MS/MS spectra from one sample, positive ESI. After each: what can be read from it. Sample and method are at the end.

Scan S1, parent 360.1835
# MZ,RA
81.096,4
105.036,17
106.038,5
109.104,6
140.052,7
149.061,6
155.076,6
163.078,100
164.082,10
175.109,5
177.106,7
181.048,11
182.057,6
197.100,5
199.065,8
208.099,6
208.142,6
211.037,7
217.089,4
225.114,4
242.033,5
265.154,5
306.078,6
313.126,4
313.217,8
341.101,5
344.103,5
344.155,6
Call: Ion formula probably C20H26NO5+. Eluted at 89 s.
Peak assignments: 140.052 C10H6N+; 149.061 C9H9O2+; 163.078 C10H11O2+; 197.100 C14H13O+; 208.099 C11H14NO3+; 217.089 C13H13O3+; 225.114 C12H17O4+; 344.155 C19H22NO5+ (loss of CH4)

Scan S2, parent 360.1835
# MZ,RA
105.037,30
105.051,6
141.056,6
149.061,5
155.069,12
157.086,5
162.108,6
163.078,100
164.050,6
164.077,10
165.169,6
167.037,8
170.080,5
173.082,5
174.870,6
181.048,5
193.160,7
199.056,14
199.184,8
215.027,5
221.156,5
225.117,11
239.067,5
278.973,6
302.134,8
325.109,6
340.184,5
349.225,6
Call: Ion formula probably C20H26NO5+. Eluted at 92 s.
Peak assignments: 141.056 C7H9O3+; 149.061 C9H9O2+; 157.086 C8H13O3+; 163.078 C10H11O2+; 167.037 C8H7O4+; 173.082 C8H13O4+; 193.160 C13H21O+; 221.156 C14H21O2+
Possible structures for C20H22O5 [M+NH4]+ (probability): Di(propylene glycol) dibenzoate, CC(COCC(C)OC(=O)c1ccccc1)OC(=O)c1ccccc1: 0.21; 2-(2-benzoyloxypropoxy)propyl benzoate, CC(COC(=O)c1ccccc1)OCC(C)OC(=O)c1ccccc1: 0.03; not listed: 0.76

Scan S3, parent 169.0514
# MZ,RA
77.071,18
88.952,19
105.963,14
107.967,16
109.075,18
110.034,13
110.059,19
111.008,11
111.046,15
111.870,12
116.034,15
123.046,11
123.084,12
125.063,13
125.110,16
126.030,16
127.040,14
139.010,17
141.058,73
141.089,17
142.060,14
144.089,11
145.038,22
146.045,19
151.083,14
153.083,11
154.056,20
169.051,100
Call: Ion formula probably C8H9O4+. This scan alone may not settle the call. Eluted at 94 s.

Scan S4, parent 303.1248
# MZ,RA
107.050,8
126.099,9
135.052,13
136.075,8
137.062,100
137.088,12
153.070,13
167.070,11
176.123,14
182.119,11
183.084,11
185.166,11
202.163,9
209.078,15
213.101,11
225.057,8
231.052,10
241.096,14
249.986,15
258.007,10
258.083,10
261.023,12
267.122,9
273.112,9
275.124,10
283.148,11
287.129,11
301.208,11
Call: Ion formula probably C17H19O5+. Much of the strong signal is not assigned to this ion. Eluted at 95 s.

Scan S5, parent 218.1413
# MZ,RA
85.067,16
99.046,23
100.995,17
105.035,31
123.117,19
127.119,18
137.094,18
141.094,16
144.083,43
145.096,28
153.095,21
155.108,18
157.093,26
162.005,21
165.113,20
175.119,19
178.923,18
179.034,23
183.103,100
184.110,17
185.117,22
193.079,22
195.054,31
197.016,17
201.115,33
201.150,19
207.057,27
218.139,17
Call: Ion formula probably C10H20NO4+. Eluted at 95 s.

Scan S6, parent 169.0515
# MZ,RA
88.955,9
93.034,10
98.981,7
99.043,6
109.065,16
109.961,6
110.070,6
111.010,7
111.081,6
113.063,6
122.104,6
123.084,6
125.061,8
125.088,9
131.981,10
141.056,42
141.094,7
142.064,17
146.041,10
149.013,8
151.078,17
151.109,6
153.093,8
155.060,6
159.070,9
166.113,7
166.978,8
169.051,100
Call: Ion formula probably C8H9O4+. This scan alone may not settle the call. Eluted at 99 s.

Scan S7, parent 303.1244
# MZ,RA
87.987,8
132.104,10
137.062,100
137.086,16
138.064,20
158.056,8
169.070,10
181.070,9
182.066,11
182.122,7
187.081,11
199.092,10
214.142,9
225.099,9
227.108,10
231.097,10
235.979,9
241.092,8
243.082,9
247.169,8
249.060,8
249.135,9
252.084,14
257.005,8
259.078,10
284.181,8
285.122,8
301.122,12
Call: Ion formula probably C17H19O5+. Eluted at 99 s.
Peak assignments: 137.062 C8H9O2+; 227.108 C15H15O2+ (loss of C2H4O3)
Possible structures for C17H18O5 [M+H]+ (probability): COc1ccc(CCC(=O)c2c(O)cc(C)cc2O)cc1O: 0.09; 1,3-bis(2-hydroxy-4-methoxyphenyl)propan-1-one, COc1ccc(CCC(=O)c2ccc(OC)cc2O)c(O)c1: 0.04; not listed: 0.87

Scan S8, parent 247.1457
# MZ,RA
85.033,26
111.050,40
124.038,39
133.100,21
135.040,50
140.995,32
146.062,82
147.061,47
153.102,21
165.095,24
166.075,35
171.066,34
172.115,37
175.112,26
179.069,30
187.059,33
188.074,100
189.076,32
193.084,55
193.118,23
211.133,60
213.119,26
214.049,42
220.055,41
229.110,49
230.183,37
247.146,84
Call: Ion formula probably C14H19N2O2+. Much of the strong signal is not assigned to this ion. Eluted at 99 s.

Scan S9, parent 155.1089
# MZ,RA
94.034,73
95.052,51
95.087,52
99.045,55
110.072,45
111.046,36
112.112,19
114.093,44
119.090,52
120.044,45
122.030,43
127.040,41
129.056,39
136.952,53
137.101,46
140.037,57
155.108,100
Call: Ion formula probably C9H15O2+. This scan alone may not settle the call. Eluted at 99 s.

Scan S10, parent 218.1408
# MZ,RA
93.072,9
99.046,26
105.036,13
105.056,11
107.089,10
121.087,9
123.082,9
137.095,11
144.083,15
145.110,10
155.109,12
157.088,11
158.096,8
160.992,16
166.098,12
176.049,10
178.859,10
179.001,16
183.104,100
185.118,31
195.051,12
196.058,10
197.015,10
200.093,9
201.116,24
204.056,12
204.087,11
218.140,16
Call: Ion formula probably C10H20NO4+. Eluted at 100 s.
Peak assignments: 93.072 C7H9+; 99.046 C5H7O2+; 105.036 C7H5O+; 105.056 C4H9O3+; 121.087 C5H13O3+ (loss of C5H7NO); 123.082 C8H11O+ (loss of C2H9NO3); 155.109 C9H15O2+ (loss of CH5NO2); 157.088 C8H13O3+ (loss of C2H7NO); 183.104 C10H15O3+ (loss of H2O + NH3); 218.140 precursor

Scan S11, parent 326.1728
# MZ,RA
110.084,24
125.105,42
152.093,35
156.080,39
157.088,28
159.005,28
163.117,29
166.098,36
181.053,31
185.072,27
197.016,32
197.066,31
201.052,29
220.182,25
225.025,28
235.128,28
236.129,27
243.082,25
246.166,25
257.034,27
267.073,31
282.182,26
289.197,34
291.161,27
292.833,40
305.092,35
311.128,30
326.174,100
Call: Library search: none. No confident formula. Neutral losses: CO2 to 282.182. Eluted at 100 s.

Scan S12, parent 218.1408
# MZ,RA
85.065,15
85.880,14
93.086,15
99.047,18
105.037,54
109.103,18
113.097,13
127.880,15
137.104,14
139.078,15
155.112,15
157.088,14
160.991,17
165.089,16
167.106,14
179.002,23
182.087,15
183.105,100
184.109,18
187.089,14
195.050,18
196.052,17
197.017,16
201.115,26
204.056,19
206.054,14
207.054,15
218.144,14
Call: Ion formula probably C10H20NO4+. Much of the strong signal is not assigned to this ion. Eluted at 101 s.

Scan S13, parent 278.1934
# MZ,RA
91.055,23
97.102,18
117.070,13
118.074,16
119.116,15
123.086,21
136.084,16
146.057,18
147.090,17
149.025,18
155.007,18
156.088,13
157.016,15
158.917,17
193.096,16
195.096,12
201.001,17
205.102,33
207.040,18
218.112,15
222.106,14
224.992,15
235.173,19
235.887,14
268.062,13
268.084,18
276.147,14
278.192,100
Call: Ion formula probably C20H24N+. Much of the strong signal is not assigned to this ion. Eluted at 101 s.

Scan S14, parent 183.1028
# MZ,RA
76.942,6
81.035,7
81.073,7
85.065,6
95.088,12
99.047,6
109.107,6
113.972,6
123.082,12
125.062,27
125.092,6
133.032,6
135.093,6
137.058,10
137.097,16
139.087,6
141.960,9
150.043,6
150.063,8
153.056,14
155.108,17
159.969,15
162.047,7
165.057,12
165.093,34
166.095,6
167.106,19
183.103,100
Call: Composition C10H15O3+; not identified further. Eluted at 103 s.

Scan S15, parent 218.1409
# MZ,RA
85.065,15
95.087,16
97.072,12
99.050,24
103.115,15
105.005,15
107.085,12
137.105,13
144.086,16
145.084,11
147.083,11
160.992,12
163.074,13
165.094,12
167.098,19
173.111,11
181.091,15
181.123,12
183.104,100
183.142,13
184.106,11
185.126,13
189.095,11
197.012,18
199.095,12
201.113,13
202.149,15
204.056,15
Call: Ion formula probably C10H20NO4+. Much of the strong signal is not assigned to this ion. Eluted at 103 s.

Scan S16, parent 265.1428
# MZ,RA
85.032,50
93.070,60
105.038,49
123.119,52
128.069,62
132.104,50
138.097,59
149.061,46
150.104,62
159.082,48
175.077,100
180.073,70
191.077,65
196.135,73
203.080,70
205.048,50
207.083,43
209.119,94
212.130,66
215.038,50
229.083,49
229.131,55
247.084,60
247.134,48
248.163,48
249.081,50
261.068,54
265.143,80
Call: Ion formula probably C15H21O4+. This scan alone may not settle the call. Much of the strong signal is not assigned to this ion. Eluted at 105 s.

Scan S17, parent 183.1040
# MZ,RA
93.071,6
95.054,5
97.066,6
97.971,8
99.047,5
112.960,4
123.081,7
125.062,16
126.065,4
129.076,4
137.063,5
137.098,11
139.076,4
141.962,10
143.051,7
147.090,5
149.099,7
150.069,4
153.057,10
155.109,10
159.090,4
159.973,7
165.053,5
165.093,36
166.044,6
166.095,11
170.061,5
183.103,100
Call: Ion formula probably C10H15O3+. Eluted at 107 s.
Peak assignments: 93.071 C7H9+ (loss of C3H6O3); 97.066 C6H9O+ (loss of C4H6O2); 99.047 C5H7O2+ (loss of C5H8O); 123.081 C8H11O+ (loss of C2H4O2); 125.062 C7H9O2+ (loss of C3H6O); 137.098 C9H13O+ (loss of CH2O2); 139.076 C8H11O2+ (loss of C2H4O); 153.057 C8H9O3+ (loss of C2H6); 155.109 C9H15O2+ (loss of CO); 165.093 C10H13O2+ (loss of H2O); 183.103 precursor

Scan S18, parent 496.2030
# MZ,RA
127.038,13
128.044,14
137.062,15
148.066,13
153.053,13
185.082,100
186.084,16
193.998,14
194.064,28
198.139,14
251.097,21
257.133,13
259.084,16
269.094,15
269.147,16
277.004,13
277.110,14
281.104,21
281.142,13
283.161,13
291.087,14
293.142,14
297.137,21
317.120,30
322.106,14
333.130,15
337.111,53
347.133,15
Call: Ion formula probably C20H34NO13+. This scan alone may not settle the call. Eluted at 110 s.
Peak assignments: 137.062 C8H9O2+; 185.082 C9H13O4+; 259.084 C11H15O7+; 277.004 C5H9O13+; 281.142 C15H21O5+; 297.137 C15H21O6+; 347.133 C15H23O9+

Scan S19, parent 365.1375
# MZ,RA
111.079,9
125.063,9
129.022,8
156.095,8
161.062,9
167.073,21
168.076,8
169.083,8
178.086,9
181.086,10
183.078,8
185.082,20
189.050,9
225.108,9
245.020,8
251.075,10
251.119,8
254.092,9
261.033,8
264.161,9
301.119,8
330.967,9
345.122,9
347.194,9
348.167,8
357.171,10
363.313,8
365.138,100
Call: Composition C20H22NaO5+; not identified further. Another ion of the same compound would help confirm this. Eluted at 115 s.

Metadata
Organism: Homo sapiens
MS platform: maXis
Preparation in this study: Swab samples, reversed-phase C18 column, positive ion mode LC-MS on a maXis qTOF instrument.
Study design: Skin and body-site metabolomes of human volunteers (surfers) sampled at several body sites. Each volunteer was swabbed at up to nine body sites, allowing comparison of metabolite profiles between body sites.
Run details: material: swab, nose; method: C18 column, positive mode, maXis
Data set: Surferbiome Morocco
Tags: surferbiome, americangut
